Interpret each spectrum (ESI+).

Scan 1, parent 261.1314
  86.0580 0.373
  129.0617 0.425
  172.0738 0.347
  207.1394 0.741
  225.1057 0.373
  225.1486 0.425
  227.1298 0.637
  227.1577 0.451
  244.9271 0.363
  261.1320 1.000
No formula scored well. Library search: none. Retention time: 1.4 min.

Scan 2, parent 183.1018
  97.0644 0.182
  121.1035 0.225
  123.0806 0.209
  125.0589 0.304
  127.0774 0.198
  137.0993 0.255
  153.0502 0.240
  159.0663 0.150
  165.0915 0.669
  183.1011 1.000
Tentative composition C10H15O3+. Retention time: 1.4 min.

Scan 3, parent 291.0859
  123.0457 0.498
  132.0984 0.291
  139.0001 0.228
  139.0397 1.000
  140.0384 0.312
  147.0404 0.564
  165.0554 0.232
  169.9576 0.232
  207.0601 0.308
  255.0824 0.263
Tentative composition C15H15O6+. A better scan would help confirm this. Some main peaks are unassigned, so the spectrum may be mixed. Retention time: 1.5 min.

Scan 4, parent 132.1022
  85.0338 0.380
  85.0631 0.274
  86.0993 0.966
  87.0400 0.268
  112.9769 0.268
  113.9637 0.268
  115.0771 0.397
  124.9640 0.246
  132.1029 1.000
Tentative composition C6H14NO2+. Retention time: 1.5 min.

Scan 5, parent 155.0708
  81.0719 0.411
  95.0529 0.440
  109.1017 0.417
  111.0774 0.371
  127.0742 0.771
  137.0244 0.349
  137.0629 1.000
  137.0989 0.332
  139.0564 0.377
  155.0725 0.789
Tentative composition C8H11O3+. Retention time: 1.5 min.

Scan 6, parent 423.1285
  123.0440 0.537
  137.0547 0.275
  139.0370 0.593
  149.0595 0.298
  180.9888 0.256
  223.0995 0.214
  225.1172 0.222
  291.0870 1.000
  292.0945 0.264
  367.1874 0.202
Tentatively Oc1ccc(C2Oc3cc(OC4OCC(O)C(O)C4O)cc(O)c3CC2O)cc1O or a related isomer (C20H22O10, [M+H]+). Some main peaks are unassigned, so the spectrum may be mixed. Retention time: 1.5 min.

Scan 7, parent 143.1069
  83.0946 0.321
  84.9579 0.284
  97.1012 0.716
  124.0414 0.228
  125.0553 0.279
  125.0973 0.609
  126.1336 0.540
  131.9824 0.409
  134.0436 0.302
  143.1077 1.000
Composition C8H15O2+; not identified further. Retention time: 1.5 min.

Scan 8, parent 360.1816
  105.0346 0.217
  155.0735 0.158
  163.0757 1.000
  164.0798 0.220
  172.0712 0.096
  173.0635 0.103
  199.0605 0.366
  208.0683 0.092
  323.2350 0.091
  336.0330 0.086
Composition C20H26NO5+; not identified further. A better scan would help confirm this. Estimated probability 0.94. Retention time: 1.5 min.
Candidates for C20H22O5 [M+NH4]+, with the chance of each: 0.30 Di(propylene glycol) dibenzoate, CC(COCC(C)OC(=O)c1ccccc1)OC(=O)c1ccccc1 | 0.13 2-(2-benzoyloxypropoxy)propyl benzoate, CC(COC(=O)c1ccccc1)OCC(C)OC(=O)c1ccccc1 | 0.57 something else
Fragment ions: 199.0605: C9H11O5+ | 163.0757: C10H11O2+ | 105.0346: C7H5O+

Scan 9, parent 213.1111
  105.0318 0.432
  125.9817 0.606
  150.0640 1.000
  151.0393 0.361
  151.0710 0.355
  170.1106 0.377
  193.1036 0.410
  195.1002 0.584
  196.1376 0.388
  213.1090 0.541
Losses from the precursor: H2O to 195.1002, HF to 193.1036. No formula scored well. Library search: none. Retention time: 1.6 min.

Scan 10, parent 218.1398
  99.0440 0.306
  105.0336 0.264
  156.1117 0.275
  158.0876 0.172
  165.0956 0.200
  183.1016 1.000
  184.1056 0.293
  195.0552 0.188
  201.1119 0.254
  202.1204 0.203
Tentative composition C10H20NO4+. Some main peaks are unassigned, so the spectrum may be mixed. Retention time: 1.6 min.

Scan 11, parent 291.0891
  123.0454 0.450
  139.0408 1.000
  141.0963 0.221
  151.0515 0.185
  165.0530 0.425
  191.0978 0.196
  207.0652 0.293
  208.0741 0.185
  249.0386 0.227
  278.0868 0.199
Tentatively epicatechin, Oc1cc(O)c2c(c1)OC(c1ccc(O)c(O)c1)C(O)C2 or a related isomer (C15H14O6, [M+H]+). Some main peaks are unassigned, so the spectrum may be mixed. Retention time: 1.6 min.

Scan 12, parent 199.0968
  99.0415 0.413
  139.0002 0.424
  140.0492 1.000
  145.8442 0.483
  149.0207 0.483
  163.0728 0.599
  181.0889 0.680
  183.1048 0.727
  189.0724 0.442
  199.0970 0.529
Tentative composition C10H15O4+. A better scan would help confirm this. Some main peaks are unassigned, so the spectrum may be mixed. Retention time: 1.6 min.

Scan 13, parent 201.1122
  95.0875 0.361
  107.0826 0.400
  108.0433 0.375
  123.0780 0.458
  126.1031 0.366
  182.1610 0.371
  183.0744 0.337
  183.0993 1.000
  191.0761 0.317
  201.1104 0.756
Small ions: 95.0875 C7H11+. No formula scored well. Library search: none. Retention time: 1.6 min.

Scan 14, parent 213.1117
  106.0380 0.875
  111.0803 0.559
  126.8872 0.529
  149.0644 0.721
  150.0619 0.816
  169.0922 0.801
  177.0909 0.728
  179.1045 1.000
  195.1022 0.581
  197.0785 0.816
Tentative composition C11H17O4+. A better scan would help confirm this. Some main peaks are unassigned, so the spectrum may be mixed. Retention time: 1.6 min.

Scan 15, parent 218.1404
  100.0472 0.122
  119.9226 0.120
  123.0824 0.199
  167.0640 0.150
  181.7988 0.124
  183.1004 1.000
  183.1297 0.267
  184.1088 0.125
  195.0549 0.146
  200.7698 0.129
Tentative composition C10H20NO4+. Some main peaks are unassigned, so the spectrum may be mixed. Retention time: 1.6 min.

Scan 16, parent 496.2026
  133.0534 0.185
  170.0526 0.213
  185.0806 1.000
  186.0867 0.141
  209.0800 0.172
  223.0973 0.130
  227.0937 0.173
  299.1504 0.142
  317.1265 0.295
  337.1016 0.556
Tentatively Kelampayoside A, COc1cc(OC2OC(COC3OCC(O)(CO)C3O)C(O)C(O)C2O)cc(OC)c1OC or a related isomer (C20H30O13, [M+NH4]+). Estimated probability 0.57. Retention time: 1.6 min.
Fragment ions: 337.1016: C9H21O13+ | 317.1265: C14H21O8+ | 299.1504: C15H23O6+ | 227.0937: C11H15O5+ | 223.0973: C12H15O4+ | 185.0806: C9H13O4+

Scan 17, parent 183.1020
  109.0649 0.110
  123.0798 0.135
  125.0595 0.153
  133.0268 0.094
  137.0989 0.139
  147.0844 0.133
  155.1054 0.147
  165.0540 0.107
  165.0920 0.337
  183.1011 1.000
Tentative composition C10H15O3+. Retention time: 1.7 min.

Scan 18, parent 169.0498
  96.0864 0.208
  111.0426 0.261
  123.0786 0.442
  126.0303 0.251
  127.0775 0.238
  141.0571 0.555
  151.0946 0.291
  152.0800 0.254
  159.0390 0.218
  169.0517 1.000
Composition C8H9O4+; not identified further. A better scan would help confirm this. Some main peaks are unassigned, so the spectrum may be mixed. Retention time: 1.7 min.

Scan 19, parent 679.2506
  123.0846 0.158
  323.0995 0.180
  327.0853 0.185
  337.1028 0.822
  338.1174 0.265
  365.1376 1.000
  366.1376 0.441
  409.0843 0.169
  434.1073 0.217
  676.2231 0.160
Tentative composition C35H35N8O5S+. Estimated probability 0.57. Retention time: 1.7 min.
Candidates for C35H34N8O5S [M+H]+, with the chance of each: 0.20 [C-]#[N+]C(=Cc1cc2c(s1)-c1ccc(N(C)CCOC(=O)NCc3ccc(COc4nc(N)nc5nc[nH]c45)cc3)cc1C2(C)C)C(=O)OC | 0.11 COC(=O)C(C#N)=Cc1cc2c(s1)-c1ccc(N(C)CCOC(=O)NCc3ccc(COc4nc(N)nc5nc[nH]c45)cc3)cc1C2(C)C | 0.69 something else

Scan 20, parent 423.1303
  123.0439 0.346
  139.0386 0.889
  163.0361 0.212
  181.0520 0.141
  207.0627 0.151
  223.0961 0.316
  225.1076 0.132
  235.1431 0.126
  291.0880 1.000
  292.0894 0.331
Tentatively Oc1ccc(C2Oc3cc(OC4OCC(O)C(O)C4O)cc(O)c3CC2O)cc1O or a related isomer (C20H22O10, [M+H]+). Estimated probability 0.57. Retention time: 1.7 min.
Candidates for C20H22O10 [M+H]+, with the chance of each: 0.19 Oc1ccc(C2Oc3cc(OC4OCC(O)C(O)C4O)cc(O)c3CC2O)cc1O | 0.06 OCC1OC(Oc2cc(O)c3c(c2)OC(c2ccc(O)c(O)c2)C(O)C3)C(O)C1O | 0.05 OCC1OC(OC2Cc3c(O)cc(O)cc3OC2c2ccc(O)c(O)c2)C(O)C1O | 0.70 something else
Fragment ions: 291.0880: C15H15O6+ | 223.0961: C12H15O4+ | 181.0520: C9H9O4+ | 139.0386: C7H7O3+ | 123.0439: C7H7O2+

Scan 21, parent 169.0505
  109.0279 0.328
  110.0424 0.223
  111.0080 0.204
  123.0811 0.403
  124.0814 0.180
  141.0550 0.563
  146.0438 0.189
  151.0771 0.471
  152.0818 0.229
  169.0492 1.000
Tentative composition C8H9O4+. Some main peaks are unassigned, so the spectrum may be mixed. Retention time: 1.7 min.

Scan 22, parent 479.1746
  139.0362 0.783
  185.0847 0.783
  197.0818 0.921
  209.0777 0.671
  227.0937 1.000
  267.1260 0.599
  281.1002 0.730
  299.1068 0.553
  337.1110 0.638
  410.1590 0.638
Tentative composition C20H31O13+. A better scan would help confirm this. Retention time: 1.7 min.

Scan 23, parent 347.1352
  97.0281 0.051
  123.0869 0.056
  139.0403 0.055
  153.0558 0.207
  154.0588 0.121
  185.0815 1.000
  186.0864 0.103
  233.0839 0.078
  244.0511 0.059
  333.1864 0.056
Ion C15H23O9+, likely [M+H]+ of C15H22O9; structure open. Estimated probability 0.83. Retention time: 1.7 min.
Fragment ions: 233.0839: C13H13O4+ | 185.0815: C9H13O4+ | 153.0558: C8H9O3+ | 139.0403: C7H7O3+ | 97.0281: C5H5O2+

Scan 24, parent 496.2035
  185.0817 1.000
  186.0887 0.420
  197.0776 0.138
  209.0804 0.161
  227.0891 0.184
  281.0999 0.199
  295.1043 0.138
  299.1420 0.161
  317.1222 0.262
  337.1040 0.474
Tentative composition C20H34NO13+. Estimated probability 0.54. Retention time: 1.7 min.
Fragment ions: 295.1043: C11H19O9+ | 227.0891: C18H11+ | 209.0804: C11H13O4+ | 185.0817: C9H13O4+

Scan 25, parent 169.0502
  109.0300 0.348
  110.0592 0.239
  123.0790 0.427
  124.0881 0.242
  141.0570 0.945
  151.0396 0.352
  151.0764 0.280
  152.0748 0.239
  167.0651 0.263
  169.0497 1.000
Composition C8H9O4+; not identified further. Retention time: 1.7 min.

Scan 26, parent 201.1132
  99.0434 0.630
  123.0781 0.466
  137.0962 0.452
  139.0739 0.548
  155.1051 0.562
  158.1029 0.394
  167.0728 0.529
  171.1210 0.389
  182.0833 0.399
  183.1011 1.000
Tentative composition C10H17O4+. Retention time: 1.7 min.

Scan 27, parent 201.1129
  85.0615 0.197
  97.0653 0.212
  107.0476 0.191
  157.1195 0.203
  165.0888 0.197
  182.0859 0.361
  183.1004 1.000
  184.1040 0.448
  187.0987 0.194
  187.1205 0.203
Tentative composition C10H17O4+. Retention time: 1.7 min.

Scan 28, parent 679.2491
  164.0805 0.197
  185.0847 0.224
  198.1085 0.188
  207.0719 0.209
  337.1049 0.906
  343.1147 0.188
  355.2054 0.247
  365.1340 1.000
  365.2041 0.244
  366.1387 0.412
Tentative composition C35H35N8O5S+. Estimated probability 0.57. Retention time: 1.7 min.
Candidates for C35H34N8O5S [M+H]+, with the chance of each: 0.20 [C-]#[N+]C(=Cc1cc2c(s1)-c1ccc(N(C)CCOC(=O)NCc3ccc(COc4nc(N)nc5nc[nH]c45)cc3)cc1C2(C)C)C(=O)OC | 0.09 COC(=O)C(C#N)=Cc1cc2c(s1)-c1ccc(N(C)CCOC(=O)NCc3ccc(COc4nc(N)nc5nc[nH]c45)cc3)cc1C2(C)C | 0.71 something else

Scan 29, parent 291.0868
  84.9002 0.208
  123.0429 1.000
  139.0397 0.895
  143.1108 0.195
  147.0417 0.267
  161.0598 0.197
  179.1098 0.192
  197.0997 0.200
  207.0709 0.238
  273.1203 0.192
Composition C15H15O6+; not identified further. Some main peaks are unassigned, so the spectrum may be mixed. Retention time: 1.8 min.

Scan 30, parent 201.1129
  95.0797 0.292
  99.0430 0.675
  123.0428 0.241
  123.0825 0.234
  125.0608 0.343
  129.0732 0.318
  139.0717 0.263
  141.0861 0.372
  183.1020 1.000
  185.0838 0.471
Composition C10H17O4+; not identified further. Some main peaks are unassigned, so the spectrum may be mixed. Retention time: 1.8 min.

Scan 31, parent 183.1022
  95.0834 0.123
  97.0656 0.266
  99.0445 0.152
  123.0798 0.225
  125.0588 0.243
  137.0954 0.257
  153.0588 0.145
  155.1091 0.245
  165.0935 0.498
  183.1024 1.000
Composition C10H15O3+; not identified further. A better scan would help confirm this. Retention time: 1.8 min.

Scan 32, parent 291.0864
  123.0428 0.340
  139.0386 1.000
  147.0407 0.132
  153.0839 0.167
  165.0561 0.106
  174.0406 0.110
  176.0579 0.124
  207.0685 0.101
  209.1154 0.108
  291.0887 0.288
Tentative composition C15H15O6+. Estimated probability 0.85. Retention time: 1.8 min.
Candidates for C15H14O6 [M+H]+, with the chance of each: 0.24 epicatechin, Oc1cc(O)c2c(c1)OC(c1ccc(O)c(O)c1)C(O)C2 | 0.76 something else
Fragment ions: 291.0887: C15H15O6+ precursor | 207.0685: C11H11O4+ | 165.0561: C9H9O3+ | 139.0386: C7H7O3+

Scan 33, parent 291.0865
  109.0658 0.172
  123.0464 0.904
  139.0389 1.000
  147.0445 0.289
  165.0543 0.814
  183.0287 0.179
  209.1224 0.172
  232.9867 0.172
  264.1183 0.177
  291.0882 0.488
Composition C15H15O6+; not identified further. Retention time: 1.8 min.

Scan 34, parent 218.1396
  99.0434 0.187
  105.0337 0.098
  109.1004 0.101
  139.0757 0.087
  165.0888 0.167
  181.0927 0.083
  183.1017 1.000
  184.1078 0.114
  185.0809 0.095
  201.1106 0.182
Tentative composition C10H20NO4+. Estimated probability 0.83. Retention time: 1.9 min.
Fragment ions: 183.1017: C10H15O3+ | 139.0757: C8H11O2+ | 109.1004: C8H13+ | 105.0337: C7H5O+ | 99.0434: C5H7O2+

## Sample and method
Organism or sample type: Homo sapiens
Acquired on: maXis
Preparation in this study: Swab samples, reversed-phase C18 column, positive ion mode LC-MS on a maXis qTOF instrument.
Method: C18 column, positive mode, maXis
Material: swab, nose
Study: Surferbiome Morocco
MassIVE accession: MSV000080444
